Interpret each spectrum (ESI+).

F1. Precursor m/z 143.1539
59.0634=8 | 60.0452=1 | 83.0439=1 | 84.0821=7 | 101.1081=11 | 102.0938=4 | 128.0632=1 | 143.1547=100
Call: Likely formula C8H18N2 ([M+H]+, ion C8H19N2+). It comes off at 1.1 min.

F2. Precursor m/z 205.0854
73.0312=16 | 84.9958=24 | 91.0512=20 | 116.0581=21 | 118.0890=16 | 129.0723=9 | 131.0844=7 | 142.0755=10 | 149.0228=100 "C8H5O3+ loss of C4H8" | 159.0816=47 "C11H11O+ loss of CH2O2" | 187.1097=11 | 187.9959=9 | 190.1414=6 | 205.0847=6 "precursor"
Call: Likely formula C12H12O3 ([M+H]+, ion C12H13O3+). It comes off at 1.1 min.
Candidates, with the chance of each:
Monobutyl phthalate, CCCCOC(=O)c1ccccc1C(=O)O as [M+H-H2O]+ (0.09)
2-oxo-2-(5,6,7,8-tetrahydronaphthalen-1-yl)acetic acid, O=C(O)C(=O)c1cccc2c1CCCC2 as [M+H]+ (0.04)
none of these (0.87)

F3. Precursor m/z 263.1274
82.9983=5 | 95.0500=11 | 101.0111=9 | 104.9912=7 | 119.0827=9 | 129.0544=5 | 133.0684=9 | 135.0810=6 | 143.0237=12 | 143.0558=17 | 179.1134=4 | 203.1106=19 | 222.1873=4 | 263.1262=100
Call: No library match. Formula: undetermined. By mass alone: 135.0810 C9H11O+, 95.0500 C6H7O+. It comes off at 1.1 min.

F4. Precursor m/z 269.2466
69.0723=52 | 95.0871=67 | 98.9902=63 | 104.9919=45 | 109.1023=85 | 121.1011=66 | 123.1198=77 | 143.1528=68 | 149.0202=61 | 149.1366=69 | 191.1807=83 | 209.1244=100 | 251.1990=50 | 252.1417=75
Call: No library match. Formula: undetermined. It comes off at 1.1 min.

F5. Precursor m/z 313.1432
91.0553=73 "C7H7+" | 121.0291=2 | 149.0238=100 "C8H5O3+ loss of C11H16O" | 205.0866=29 "C12H13O3+ loss of C7H8O" | 215.1437=4 | 239.0719=5 "C15H11O3+ loss of C4H10O" | 253.1413=2 | 313.1415=41 "precursor"
Call: Likely Benzyl butyl phthalate, CCCCOC(=O)c1ccccc1C(=O)OCc1ccccc1 or a close isomer (C19H20O4, [M+H]+). Likely class: Benzene and substituted derivatives. It comes off at 1.1 min.
Candidates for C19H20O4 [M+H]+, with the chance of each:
Benzyl butyl phthalate, CCCCOC(=O)c1ccccc1C(=O)OCc1ccccc1 (0.45)
none of these (0.55)

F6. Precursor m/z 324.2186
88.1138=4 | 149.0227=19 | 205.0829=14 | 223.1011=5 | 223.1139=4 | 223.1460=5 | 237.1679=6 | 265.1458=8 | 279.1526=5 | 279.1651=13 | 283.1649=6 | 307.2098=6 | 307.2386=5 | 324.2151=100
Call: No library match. Formula: undetermined. Precursor loses C3H9N to 265.1458. It comes off at 1.1 min.

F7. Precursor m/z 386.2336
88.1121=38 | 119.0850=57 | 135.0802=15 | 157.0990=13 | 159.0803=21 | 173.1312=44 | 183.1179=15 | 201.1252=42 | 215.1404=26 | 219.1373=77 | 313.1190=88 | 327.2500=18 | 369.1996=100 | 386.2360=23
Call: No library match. Formula: undetermined. By mass alone: 119.0850 C9H11+, 88.1121 C5H14N+. It comes off at 1.1 min.

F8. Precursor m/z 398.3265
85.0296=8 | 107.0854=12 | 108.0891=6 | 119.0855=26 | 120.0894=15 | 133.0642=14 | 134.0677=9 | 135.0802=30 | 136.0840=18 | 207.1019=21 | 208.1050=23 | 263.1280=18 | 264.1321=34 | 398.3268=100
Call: Ion formula probably C23H44NO4+. It comes off at 1.1 min.

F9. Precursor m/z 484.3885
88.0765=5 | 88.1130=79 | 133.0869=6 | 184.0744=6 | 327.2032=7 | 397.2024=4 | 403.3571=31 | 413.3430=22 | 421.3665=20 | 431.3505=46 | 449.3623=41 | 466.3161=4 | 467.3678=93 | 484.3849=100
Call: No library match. Formula: undetermined. By mass alone: 133.0869 C6H13O3+, 88.1130 C5H14N+, 88.0765 C4H10NO+. It comes off at 1.2 min.

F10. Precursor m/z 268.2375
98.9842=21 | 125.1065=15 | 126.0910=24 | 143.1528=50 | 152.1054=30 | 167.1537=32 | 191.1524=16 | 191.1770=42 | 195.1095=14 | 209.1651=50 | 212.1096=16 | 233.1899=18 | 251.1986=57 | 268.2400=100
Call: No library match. Formula: undetermined. Precursor loses C3H9N to 209.1651. By mass alone: 167.1537 C10H19N2+. It comes off at 1.2 min.

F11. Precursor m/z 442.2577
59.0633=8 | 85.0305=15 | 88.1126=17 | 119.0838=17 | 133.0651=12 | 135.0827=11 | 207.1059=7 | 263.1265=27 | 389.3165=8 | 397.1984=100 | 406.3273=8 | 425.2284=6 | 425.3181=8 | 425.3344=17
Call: Ion formula probably C26H36NO5+. Another ion of the same compound would help confirm this. It comes off at 1.2 min.

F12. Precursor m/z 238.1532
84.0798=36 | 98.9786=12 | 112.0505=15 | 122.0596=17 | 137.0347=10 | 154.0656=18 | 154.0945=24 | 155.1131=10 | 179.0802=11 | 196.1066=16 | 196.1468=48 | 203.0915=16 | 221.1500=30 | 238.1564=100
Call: Ion formula probably C12H20N3O2+. This scan alone may not settle the call. It comes off at 1.2 min.

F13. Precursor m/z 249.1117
103.0541=3 | 105.0712=15 | 119.0820=4 | 124.0847=6 | 128.0592=5 | 133.0646=100 "C9H9O+ loss of C5H8O3" | 143.0827=9 | 151.0816=6 | 159.1171=7 "C12H15+ loss of C2H2O4" | 166.1328=14 | 189.0588=3 | 219.1164=9 | 231.1005=13 | 249.1091=31
Call: Likely formula C14H16O4 ([M+H]+, ion C14H17O4+). This scan alone may not settle the call. It comes off at 1.2 min.

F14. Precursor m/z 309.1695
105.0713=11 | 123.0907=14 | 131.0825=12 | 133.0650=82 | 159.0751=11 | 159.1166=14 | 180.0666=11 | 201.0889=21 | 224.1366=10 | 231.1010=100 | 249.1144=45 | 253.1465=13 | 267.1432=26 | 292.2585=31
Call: Ion formula probably C17H25O5+. This scan alone may not settle the call. It comes off at 1.2 min.

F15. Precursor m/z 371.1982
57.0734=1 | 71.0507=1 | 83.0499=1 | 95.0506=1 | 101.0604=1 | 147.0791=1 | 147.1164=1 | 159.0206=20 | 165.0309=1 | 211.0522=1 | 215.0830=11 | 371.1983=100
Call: Reads as metal adduct ion. It comes off at 1.2 min.

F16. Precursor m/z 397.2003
101.0231=3 "C4H5O3+" | 107.0863=8 "C8H11+" | 119.0860=22 "C9H11+" | 129.0557=2 "C6H9O3+" | 133.0649=13 "C9H9O+" | 135.0810=24 "C9H11O+" | 149.0968=4 "C10H13O+" | 157.1008=3 "C12H13+" | 171.1170=4 "C13H15+" | 199.1102=5 | 207.1012=23 "C12H15O3+ loss of C12H14O2" | 217.1213=3 | 263.1281=24 "C15H19O4+ loss of C9H10O" | 397.2020=100 "precursor"
Call: Ion formula probably C24H29O5+. It comes off at 1.2 min.
Candidates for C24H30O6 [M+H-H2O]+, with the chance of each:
Dimethyldibenzylidene sorbitol, Cc1ccc(C2OC3COC(c4ccc(C)c(C)c4)OC3C(C(O)CO)O2)cc1C (0.10)
Cc1cc(C)cc(C2OC3COC(c4cc(C)cc(C)c4)OC3C(C(O)CO)O2)c1 (0.03)
none of these (0.87)

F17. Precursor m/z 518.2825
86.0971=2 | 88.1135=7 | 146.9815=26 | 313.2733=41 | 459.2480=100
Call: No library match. Candidate ion formulas, none certain: C23H46NNaO8P+ 0.11. It comes off at 1.4 min.

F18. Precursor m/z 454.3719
88.1116=2 | 89.0618=9 | 100.1132=5 | 102.1307=2 | 133.0869=10 "C6H13O3+" | 149.0227=5 | 177.1119=7 "C8H17O4+" | 239.1453=3 | 283.1760=38 "C12H27O7+ loss of C11H25N" | 313.2721=4 | 413.2647=14 | 418.3532=3 "C23H48NO5+ loss of 2 H2O" | 437.3496=34 "C23H49O7+ loss of NH3" | 454.3747=100 "precursor"
Call: [M+NH4]+ of C23H48O7; a weak lead is CCCCCCCCCCCOCCOCCOCCOCCOCCOCCO or something close to it. It comes off at 1.4 min.
Candidates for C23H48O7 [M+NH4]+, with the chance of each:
CCCCCCCCCCCOCCOCCOCCOCCOCCOCCO (0.53)
none of these (0.47)

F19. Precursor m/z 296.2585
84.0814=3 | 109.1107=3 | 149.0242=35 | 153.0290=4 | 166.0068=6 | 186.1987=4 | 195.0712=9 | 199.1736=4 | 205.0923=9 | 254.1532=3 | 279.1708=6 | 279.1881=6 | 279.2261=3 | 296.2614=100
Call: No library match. Formula: undetermined. By mass alone: 84.0814 C5H10N+. It comes off at 1.4 min.

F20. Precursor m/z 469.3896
85.0294=2 | 263.2395=2 | 291.2312=10 | 309.2443=2 | 349.1658=16 | 349.3477=6 "C24H45O+ loss of C4H8O4" | 367.3573=9 "C24H47O2+ loss of C4H6O3" | 379.3325=3 | 397.3452=8 "C28H45O+ loss of H8O4" | 405.3706=4 | 415.3569=54 "C28H47O2+ loss of 3 H2O" | 433.3664=67 "C28H49O3+ loss of 2 H2O" | 451.3774=10 "C28H51O4+ loss of H2O" | 469.3882=100 "precursor"
Call: Likely formula C28H52O5 ([M+H]+, ion C28H53O5+). It comes off at 1.4 min.

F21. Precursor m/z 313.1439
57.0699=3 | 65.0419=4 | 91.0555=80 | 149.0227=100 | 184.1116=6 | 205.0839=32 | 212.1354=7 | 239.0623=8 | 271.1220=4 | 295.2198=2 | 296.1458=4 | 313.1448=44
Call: Ion formula probably C19H21O4+. This scan alone may not settle the call. It comes off at 1.5 min.

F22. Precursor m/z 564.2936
119.0857=29 "C9H11+" | 133.0636=6 | 279.1219=9 "C15H19O5+" | 413.1949=13 "C24H29O6+ loss of C9H13NO" | 427.1833=2 | 482.7389=2 | 515.3115=4 | 534.2913=4 | 547.2692=100 "C33H39O7+ loss of NH3" | 564.2947=56 "precursor"
Call: Ion formula probably C33H42NO7+. It comes off at 1.5 min.

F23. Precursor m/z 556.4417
89.0610=5 | 133.0865=11 "C6H13O3+" | 177.1117=7 "C8H17O4+" | 221.1385=2 "C10H21O5+" | 283.1765=2 | 327.2009=2 "C14H31O8+" | 371.2281=46 "C16H35O9+ loss of C12H27N" | 497.3393=2 | 498.3465=15 | 503.4087=5 | 521.4216=19 | 526.3019=2 | 539.4218=15 | 556.4410=100 "precursor"
Call: [M+NH4]+ of C28H58O9; a weak lead is Octaethylene glycol monododecyl ether, CCCCCCCCCCCCOCCOCCOCCOCCOCCOCCOCCOCCO or something close to it. Likely class: Organooxygen compounds. It comes off at 1.5 min.
Candidates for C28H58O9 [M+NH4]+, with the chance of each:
Octaethylene glycol monododecyl ether, CCCCCCCCCCCCOCCOCCOCCOCCOCCOCCOCCOCCO (0.60)
CCCCCCCCCCC(C)OCCOCCOCCOCCOCCOCCOCCOCCO (in silico) (0.03)
none of these (0.37)

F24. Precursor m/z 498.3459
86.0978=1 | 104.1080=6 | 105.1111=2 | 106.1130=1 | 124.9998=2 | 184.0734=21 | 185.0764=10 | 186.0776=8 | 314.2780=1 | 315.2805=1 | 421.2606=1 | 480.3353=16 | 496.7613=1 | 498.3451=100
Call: Ion formula C24H51NO7P+; adduct and structure open. What was isolated is the M+2 isotope of that ion. It comes off at 1.6 min.

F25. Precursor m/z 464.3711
135.0818=6 | 149.0981=8 | 163.1471=22 | 167.1055=7 | 187.1487=17 "C14H19+" | 205.1588=28 "C14H21O+" | 223.1692=100 "C14H23O2+" | 387.3252=9 "C26H43O2+ loss of C2H7NO2" | 401.3433=10 "C27H45O2+ loss of CH5NO2" | 411.3257=28 "C28H43O2+ loss of 2 H2O + NH3" | 429.3383=26 "C28H45O3+ loss of H2O + NH3" | 447.1930=6 | 447.3474=90 "C28H47O4+ loss of NH3" | 464.3731=76 "precursor"
Call: Likely formula C28H46O4 ([M+NH4]+, ion C28H50NO4+). It comes off at 1.6 min.

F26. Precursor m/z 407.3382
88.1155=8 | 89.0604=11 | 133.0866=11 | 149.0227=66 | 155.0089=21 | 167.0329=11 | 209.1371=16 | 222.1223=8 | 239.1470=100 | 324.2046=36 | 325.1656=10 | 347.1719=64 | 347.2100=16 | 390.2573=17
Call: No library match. Formula: undetermined. By mass alone: 133.0866 C6H13O3+, 89.0604 C4H9O2+. It comes off at 1.7 min.

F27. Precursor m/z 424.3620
89.0610=14 | 133.0860=24 | 151.0976=3 | 177.1118=7 | 195.1234=3 | 239.1498=100 "C10H23O6+ loss of C12H27N" | 407.3390=50 "C22H47O6+ loss of NH3" | 424.3649=84 "precursor"
Call: Likely Laureth-5, CCCCCCCCCCCCOCCOCCOCCOCCOCCO or a close isomer (C22H46O6, [M+NH4]+). Likely class: Organooxygen compounds. It comes off at 1.7 min.
Candidates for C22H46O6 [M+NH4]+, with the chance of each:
Laureth-5, CCCCCCCCCCCCOCCOCCOCCOCCOCCO (0.78)
CCCCCCCCCCC(C)OCCOCCOCCOCCOCCO (0.04)
none of these (0.18)

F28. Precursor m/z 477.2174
117.0108=5 | 147.0208=6 "C5H8O3P+" | 165.0310=12 "C5H10O4P+" | 183.0415=21 | 229.0013=56 | 361.1018=3 | 379.1060=15 "C15H25O7P2+ loss of C7H14" | 417.1598=3 | 435.1684=100 "C19H33O7P2+ loss of C3H6" | 477.2171=74 "precursor"
Call: Ion formula probably C22H39O7P2+. Likely class: Benzene and substituted derivatives. It comes off at 1.7 min.

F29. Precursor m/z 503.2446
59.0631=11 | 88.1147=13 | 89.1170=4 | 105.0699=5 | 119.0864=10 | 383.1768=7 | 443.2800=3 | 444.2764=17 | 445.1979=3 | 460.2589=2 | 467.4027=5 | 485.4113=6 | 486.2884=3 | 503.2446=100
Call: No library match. Formula: undetermined. By mass alone: 119.0864 C9H11+, 105.0699 C8H9+. It comes off at 1.7 min.

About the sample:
Organism or sample type: Homo sapiens
Treatment: rest
Clinical group: healthy control
Method: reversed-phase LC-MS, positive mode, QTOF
Material: plasma
Title: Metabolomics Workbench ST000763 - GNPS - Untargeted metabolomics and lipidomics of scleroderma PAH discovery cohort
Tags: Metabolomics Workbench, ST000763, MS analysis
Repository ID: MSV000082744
